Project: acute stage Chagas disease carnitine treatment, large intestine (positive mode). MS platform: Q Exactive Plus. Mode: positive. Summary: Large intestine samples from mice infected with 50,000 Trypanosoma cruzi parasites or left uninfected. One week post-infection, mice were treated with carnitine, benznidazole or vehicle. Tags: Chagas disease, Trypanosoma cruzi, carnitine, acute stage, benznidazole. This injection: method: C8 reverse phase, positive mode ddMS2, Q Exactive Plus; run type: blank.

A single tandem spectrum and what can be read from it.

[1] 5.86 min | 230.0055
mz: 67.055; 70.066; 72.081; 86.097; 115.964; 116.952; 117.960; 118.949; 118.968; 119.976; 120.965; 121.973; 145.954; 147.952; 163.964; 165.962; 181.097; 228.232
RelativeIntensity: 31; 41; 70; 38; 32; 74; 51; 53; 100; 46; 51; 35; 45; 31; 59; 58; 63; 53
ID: Reads as inorganic or metal-containing ion. This scan alone may not settle the call.
